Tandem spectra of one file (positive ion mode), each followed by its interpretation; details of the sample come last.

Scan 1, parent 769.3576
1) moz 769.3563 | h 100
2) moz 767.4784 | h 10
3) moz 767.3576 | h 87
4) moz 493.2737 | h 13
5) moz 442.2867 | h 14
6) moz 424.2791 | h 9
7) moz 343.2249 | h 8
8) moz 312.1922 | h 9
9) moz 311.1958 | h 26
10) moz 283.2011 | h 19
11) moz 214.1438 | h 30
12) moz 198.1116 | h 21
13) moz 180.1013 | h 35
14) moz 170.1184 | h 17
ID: By mass alone: 170.1184 C9H16NO2+. No formula scored well. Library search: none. Eluted at 406 s.

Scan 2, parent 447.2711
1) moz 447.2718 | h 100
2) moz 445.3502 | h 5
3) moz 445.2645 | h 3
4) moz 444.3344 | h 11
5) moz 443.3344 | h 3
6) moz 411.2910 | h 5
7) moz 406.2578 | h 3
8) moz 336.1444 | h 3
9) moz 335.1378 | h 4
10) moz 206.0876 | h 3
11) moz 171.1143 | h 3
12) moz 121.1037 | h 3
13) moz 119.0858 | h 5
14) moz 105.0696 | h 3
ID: Tentative composition C24H40NaO6+. This scan alone may not settle the call. Eluted at 407 s.

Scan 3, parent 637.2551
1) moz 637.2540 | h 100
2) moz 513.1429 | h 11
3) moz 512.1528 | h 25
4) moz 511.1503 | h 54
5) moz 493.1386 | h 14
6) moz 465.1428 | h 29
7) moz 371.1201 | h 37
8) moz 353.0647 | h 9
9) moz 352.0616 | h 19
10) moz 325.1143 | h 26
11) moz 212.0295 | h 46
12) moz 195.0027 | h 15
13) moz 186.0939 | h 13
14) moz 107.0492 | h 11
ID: Likely formula C30H44N4O5S3 ([M+H]+, ion C30H45N4O5S3+). Class: Peptidomimetics. Estimated probability 0.86. Eluted at 409 s.
Peak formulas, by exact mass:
m/z 107.0492 C7H7O+
m/z 186.0939 C9H16NOS+
m/z 352.0616 C15H18N3OS3+
m/z 371.1201 C15H23N4O3S2+
m/z 465.1428 C21H29N4O2S3+
m/z 493.1386 C22H29N4O3S3+
m/z 511.1503 C22H31N4O4S3+
m/z 637.2540 C30H45N4O5S3+ precursor

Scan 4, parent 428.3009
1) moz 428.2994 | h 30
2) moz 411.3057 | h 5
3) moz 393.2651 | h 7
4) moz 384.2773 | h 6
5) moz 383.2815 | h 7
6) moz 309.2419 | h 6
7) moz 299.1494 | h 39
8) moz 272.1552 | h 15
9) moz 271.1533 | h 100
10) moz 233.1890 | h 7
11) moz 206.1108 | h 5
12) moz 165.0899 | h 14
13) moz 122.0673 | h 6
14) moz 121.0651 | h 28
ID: Likely formula C23H38O6 ([M+NH4]+, ion C23H42NO6+). Estimated probability 0.82. Eluted at 410 s.
Peak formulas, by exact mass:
m/z 121.0651 C8H9O+
m/z 165.0899 C10H13O2+
m/z 233.1890 C16H25O+
m/z 271.1533 C14H23O5+
m/z 299.1494 C15H23O6+
m/z 309.2419 C19H33O3+
m/z 383.2815 C22H39O5+ (loss of CH3NO)
m/z 393.2651 C23H37O5+ (loss of H2O + NH3)
m/z 428.2994 C23H42NO6+ precursor
Candidates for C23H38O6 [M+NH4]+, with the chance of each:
CC(C)(C)CC(C)(C)c1ccc(OCCOCCOCCOCCOC=O)cc1 (in silico), p=19%
not listed, p=81%

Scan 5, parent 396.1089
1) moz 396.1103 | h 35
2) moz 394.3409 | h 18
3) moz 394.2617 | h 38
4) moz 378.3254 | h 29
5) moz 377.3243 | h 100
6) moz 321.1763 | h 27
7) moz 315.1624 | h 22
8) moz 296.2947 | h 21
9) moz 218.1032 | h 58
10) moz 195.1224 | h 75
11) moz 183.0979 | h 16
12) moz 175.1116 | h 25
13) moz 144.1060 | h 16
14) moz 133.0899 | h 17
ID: Tentative composition C17H27NNaO2S3+. This scan alone may not settle the call. Eluted at 411 s.

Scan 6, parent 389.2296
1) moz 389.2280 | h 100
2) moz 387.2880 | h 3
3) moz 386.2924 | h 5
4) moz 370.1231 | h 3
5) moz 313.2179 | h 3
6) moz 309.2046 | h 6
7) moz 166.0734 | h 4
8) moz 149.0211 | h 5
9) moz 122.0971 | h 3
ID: Tentative composition C21H34NaO5+. This scan alone may not settle the call. Eluted at 416 s.

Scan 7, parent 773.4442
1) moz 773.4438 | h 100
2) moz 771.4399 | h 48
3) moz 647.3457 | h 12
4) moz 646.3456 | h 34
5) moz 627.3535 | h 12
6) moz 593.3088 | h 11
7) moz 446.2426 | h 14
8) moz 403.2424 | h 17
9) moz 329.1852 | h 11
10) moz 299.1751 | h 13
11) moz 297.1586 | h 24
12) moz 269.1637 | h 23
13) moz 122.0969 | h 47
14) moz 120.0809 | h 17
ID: Likely formula C42H62N4O8 ([M+Na]+, ion C42H62N4NaO8+). This scan alone may not settle the call. Estimated probability 0.78. Eluted at 418 s.
Peak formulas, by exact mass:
m/z 120.0809 C8H10N+
m/z 122.0969 C8H12N+
Candidates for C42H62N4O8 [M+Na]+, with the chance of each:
C#CCCCC1OC(=O)C(C(C)CC)N(C)C(=O)C2CCCN2C(=O)C(Cc2ccccc2)OC(=O)C(C(C)CC)N(C)C(=O)C(C(C)C)NC(=O)C1C (in silico), p=16%
not listed, p=84%

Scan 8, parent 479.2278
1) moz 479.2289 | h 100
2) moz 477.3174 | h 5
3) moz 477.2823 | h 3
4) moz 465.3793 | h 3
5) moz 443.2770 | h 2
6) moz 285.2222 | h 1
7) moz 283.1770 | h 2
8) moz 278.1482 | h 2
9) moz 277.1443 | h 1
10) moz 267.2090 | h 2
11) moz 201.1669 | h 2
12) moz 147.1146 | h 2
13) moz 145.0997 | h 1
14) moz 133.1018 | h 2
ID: By mass alone: 133.1018 C10H13+. No formula scored well. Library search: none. Eluted at 420 s.

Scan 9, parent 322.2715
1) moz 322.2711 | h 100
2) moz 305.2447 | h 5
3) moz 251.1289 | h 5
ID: The ion is C18H37NNaO2+. Another ion of the same compound would help confirm this. Eluted at 421 s.

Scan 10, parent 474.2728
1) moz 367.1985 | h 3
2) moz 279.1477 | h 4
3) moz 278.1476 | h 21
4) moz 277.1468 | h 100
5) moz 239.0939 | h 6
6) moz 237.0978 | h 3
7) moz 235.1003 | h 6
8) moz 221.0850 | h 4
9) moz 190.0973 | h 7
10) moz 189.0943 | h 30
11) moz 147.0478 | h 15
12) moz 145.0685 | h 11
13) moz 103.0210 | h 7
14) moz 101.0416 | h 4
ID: No formula scored well. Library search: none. Eluted at 421 s.

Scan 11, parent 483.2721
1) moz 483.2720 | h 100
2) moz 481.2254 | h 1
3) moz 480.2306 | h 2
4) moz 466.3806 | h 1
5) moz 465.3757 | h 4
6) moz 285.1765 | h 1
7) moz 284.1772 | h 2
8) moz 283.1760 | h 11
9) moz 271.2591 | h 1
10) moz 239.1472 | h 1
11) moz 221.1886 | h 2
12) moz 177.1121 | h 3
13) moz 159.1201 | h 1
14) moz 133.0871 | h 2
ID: The ion is C27H40NaO6+. Another ion of the same compound would help confirm this. Eluted at 428 s.

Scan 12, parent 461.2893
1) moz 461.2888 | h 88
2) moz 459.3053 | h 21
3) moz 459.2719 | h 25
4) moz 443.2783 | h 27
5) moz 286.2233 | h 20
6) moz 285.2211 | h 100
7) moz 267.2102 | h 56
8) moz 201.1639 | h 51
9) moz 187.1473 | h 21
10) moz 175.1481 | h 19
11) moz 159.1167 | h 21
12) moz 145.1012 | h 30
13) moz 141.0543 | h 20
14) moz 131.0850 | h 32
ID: Tentative composition C27H41O6+. Eluted at 428 s.
Peak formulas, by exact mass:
m/z 131.0850 C10H11+
m/z 141.0543 C7H9O3+
m/z 145.1012 C11H13+
m/z 159.1167 C12H15+
m/z 175.1481 C13H19+
m/z 187.1473 C14H19+
m/z 201.1639 C15H21+
m/z 267.2102 C20H27+
m/z 285.2211 C20H29O+
m/z 443.2783 C27H39O5+ (loss of H2O)
m/z 461.2888 C27H41O6+ precursor

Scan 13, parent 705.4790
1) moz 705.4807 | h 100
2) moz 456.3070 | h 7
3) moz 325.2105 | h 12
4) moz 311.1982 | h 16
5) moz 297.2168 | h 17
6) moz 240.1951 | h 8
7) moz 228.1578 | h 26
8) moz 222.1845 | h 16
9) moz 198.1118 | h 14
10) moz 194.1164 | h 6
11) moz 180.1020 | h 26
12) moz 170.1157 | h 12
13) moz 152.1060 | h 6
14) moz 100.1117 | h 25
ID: Likely formula C38H64N4O8 ([M+H]+, ion C38H65N4O8+). Class: Peptidomimetics. This scan alone may not settle the call. Estimated probability 0.91. Eluted at 432 s.
Peak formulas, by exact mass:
m/z 100.1117 C6H14N+
m/z 152.1060 C9H14NO+
m/z 180.1020 C10H14NO2+
m/z 198.1118 C10H16NO3+
m/z 222.1845 C14H24NO+
m/z 240.1951 C14H26NO2+
m/z 297.2168 C16H29N2O3+
m/z 325.2105 C17H29N2O4+
m/z 456.3070 C23H42N3O6+
m/z 705.4807 C38H65N4O8+ precursor

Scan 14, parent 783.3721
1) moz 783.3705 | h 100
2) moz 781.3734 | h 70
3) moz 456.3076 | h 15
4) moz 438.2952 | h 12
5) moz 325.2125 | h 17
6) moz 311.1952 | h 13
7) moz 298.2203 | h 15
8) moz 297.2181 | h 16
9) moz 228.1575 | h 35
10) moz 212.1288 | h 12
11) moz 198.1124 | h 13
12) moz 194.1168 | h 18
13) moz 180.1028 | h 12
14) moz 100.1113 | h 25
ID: By mass alone: 100.1113 C6H14N+. No formula scored well. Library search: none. Eluted at 432 s.

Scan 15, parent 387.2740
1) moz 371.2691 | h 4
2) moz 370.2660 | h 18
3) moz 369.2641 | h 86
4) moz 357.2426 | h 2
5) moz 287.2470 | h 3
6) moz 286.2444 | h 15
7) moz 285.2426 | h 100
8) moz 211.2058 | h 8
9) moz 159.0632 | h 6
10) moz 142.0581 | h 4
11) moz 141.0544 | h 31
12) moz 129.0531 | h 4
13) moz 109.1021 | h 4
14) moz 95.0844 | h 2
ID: Tentative composition C21H39O6+. Eluted at 434 s.
Peak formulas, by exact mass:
m/z 141.0544 C7H9O3+
m/z 211.2058 C14H27O+
m/z 285.2426 C17H33O3+
m/z 369.2641 C21H37O5+ (loss of H2O)

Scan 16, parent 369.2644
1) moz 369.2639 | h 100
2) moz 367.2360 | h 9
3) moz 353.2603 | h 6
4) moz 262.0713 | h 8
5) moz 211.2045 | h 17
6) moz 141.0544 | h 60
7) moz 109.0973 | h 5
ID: Tentative composition C21H37O5+. Estimated probability 0.78. Eluted at 434 s.
Peak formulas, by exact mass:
m/z 141.0544 C7H9O3+
m/z 211.2045 C14H27O+
m/z 369.2639 C21H37O5+ precursor
Candidates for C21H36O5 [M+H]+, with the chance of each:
CCCCCCCCCC=C1CC(CO)(COC(=O)CC(C)C)OC1=O, p=4%
CCCC(C)CC(C)CC(C)C(O)C(C)(O)c1oc(=O)c(C)c(O)c1C (in silico), p=3%
CCCCCC(=O)OCC1(CO)CC(=CCC(C(C)C)C(C)C)C(=O)O1, p=3%
not listed, p=90%

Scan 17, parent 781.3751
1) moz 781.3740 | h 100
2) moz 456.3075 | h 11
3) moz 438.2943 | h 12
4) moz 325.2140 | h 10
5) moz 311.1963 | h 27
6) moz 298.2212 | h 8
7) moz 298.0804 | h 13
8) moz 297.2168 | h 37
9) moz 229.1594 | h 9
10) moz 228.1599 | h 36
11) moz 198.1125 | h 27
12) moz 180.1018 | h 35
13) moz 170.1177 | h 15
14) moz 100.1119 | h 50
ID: By mass alone: 100.1119 C6H14N+. No formula scored well. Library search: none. Eluted at 435 s.

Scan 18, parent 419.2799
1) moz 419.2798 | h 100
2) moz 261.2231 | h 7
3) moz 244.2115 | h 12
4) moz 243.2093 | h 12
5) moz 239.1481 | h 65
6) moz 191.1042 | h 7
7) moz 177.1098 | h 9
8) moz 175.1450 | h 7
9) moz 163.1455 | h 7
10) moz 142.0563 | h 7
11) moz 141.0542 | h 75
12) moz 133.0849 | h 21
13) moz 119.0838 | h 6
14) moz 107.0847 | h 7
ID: Tentative composition C25H39O5+. Another ion of the same compound would help confirm this. Estimated probability 0.69. Eluted at 437 s.
Peak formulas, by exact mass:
m/z 107.0847 C8H11+
m/z 141.0542 C7H9O3+
m/z 243.2093 C18H27+
m/z 419.2798 C25H39O5+ precursor

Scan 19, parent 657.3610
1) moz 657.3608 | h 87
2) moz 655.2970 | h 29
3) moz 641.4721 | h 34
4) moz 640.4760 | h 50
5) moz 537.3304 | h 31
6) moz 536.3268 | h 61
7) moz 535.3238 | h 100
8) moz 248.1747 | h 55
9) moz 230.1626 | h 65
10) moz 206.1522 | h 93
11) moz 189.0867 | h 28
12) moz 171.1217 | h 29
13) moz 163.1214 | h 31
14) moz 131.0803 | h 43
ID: By mass alone: 131.0803 C5H11N2O2+. No formula scored well. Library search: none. Eluted at 442 s.

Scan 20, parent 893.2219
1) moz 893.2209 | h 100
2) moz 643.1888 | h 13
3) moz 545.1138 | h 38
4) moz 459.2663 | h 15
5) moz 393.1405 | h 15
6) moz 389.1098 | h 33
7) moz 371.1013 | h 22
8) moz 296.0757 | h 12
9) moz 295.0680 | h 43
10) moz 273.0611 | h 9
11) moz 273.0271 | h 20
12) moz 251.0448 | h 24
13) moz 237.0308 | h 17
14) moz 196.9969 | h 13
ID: No formula scored well. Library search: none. Eluted at 446 s.

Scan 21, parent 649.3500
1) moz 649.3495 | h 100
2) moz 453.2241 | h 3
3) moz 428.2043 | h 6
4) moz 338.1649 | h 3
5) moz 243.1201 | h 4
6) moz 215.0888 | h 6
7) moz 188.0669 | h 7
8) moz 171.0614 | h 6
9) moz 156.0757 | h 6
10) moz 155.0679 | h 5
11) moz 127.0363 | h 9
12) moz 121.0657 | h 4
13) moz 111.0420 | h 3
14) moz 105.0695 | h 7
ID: By mass alone: 121.0657 C8H9O+, 105.0695 C8H9+. No formula scored well. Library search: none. Eluted at 447 s.

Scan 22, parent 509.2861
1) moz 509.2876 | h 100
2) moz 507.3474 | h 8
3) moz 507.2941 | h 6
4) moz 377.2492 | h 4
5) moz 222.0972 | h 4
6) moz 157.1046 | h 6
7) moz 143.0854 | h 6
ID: Tentative composition C29H42NaO6+. This scan alone may not settle the call. Eluted at 449 s.

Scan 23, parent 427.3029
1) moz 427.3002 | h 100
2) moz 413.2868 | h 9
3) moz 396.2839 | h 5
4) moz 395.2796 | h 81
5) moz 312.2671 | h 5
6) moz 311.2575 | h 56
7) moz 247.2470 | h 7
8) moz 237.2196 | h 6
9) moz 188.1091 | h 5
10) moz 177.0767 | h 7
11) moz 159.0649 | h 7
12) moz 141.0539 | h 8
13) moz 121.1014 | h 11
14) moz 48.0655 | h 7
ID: By mass alone: 121.1014 C9H13+. Tentative formulas, best first: C24H43O6+ (66% of fragment height). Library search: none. Eluted at 449 s.

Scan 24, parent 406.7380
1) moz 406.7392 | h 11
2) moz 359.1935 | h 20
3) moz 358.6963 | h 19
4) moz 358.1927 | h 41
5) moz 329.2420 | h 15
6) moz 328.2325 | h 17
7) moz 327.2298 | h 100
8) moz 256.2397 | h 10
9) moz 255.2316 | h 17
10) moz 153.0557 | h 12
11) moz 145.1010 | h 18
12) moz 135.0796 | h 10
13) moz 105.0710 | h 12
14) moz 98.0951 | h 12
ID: By mass alone: 145.1010 C11H13+. No formula scored well. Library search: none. Eluted at 449 s.

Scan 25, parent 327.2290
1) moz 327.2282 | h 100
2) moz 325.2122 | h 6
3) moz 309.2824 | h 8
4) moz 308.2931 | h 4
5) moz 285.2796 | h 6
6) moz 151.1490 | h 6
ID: Tentative composition C20H32NaO2+. This scan alone may not settle the call. Eluted at 449 s.

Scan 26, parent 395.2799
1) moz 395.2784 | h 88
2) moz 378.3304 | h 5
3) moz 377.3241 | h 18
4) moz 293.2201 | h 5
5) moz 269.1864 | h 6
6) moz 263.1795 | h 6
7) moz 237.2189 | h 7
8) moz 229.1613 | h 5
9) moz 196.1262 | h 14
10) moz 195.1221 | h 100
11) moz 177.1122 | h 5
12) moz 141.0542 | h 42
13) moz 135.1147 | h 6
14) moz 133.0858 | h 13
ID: Tentative composition C23H39O5+. Another ion of the same compound would help confirm this. Estimated probability 0.73. Eluted at 450 s.
Peak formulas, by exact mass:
m/z 141.0542 C7H9O3+
m/z 195.1221 C8H19O5+
m/z 263.1795 C20H23+
m/z 395.2784 C23H39O5+ precursor

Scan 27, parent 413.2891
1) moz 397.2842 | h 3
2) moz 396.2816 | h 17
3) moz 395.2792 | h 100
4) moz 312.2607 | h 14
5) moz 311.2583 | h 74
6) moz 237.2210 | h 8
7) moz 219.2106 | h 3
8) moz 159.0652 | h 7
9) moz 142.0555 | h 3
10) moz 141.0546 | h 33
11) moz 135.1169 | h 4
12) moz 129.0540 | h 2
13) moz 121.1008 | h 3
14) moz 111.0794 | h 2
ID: Tentative composition C23H41O6+. Eluted at 451 s.
Peak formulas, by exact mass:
m/z 141.0546 C7H9O3+
m/z 159.0652 C7H11O4+
m/z 237.2210 C16H29O+
m/z 311.2583 C19H35O3+
m/z 395.2792 C23H39O5+ (loss of H2O)

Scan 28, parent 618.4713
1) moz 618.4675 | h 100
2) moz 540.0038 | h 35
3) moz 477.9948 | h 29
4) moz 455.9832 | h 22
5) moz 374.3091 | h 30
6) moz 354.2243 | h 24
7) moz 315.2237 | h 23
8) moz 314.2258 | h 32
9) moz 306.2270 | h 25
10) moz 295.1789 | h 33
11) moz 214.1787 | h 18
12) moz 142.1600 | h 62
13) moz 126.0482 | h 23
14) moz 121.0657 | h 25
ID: By mass alone: 142.1600 C9H20N+, 121.0657 C8H9O+. No formula scored well. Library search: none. Eluted at 454 s.

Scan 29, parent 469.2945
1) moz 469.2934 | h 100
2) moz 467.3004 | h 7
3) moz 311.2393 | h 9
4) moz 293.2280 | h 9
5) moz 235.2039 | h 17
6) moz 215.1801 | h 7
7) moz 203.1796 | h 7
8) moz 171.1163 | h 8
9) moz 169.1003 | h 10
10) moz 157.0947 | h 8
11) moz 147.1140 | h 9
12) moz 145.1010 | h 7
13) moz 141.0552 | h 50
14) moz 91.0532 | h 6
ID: By mass alone: 171.1163 C13H15+, 145.1010 C11H13+, 141.0552 C7H9O3+. No formula scored well. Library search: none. Eluted at 456 s.

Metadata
Sample origin: Cyanobacteria
Instrument: maXis
Data set: Cyanobacteria Plate 32 33 34
